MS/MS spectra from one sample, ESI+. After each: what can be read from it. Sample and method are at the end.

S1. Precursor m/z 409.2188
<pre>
133.101, 1;
185.042, 24 <C6H10NaO5+>;
187.058, 19 <C6H12NaO5+>;
247.167, 1 <C14H24NaO2+>;
341.114, 1;
409.219, 100 <C20H34NaO7+ (precursor)>
</pre>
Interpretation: Best ion formula, uncertain: C20H34NaO7+. RT = 17.7 min

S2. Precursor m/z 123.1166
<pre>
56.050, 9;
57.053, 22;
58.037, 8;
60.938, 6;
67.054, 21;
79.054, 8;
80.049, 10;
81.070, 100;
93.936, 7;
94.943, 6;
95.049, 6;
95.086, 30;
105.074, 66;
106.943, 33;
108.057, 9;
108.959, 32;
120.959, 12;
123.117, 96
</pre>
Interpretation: Composition C9H15+; not identified further. RT = 17.7 min

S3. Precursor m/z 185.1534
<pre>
57.070, 27 <C4H9+>;
69.070, 57 <C5H9+>;
83.085, 61 <C6H11+>;
93.070, 23 <C7H9+>;
95.086, 16 <C7H11+>;
107.086, 34 <C8H11+>;
111.080, 28 <C7H11O+>;
121.101, 18 <C9H13+>;
125.096, 18 <C8H13O+>;
125.133, 24 <C9H17+>;
129.070, 17;
143.085, 53;
149.133, 46 <C11H17+>;
157.101, 100;
167.107, 19;
167.143, 26 <C11H19O+>;
170.109, 40;
185.153, 27 <C11H21O2+ (precursor)>
</pre>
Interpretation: Likely formula C11H20O2 ([M+H]+, ion C11H21O2+). RT = 17.8 min

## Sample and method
Mass spectrometer: Q Exactive HF
Run details: extract: solid-phase extraction (HLB disk), acetonitrile/water 10:90; method: LC-HRMS Q Exactive HF, positive mode; setting: river, Luxembourg monitoring; material: river surface water
Dataset: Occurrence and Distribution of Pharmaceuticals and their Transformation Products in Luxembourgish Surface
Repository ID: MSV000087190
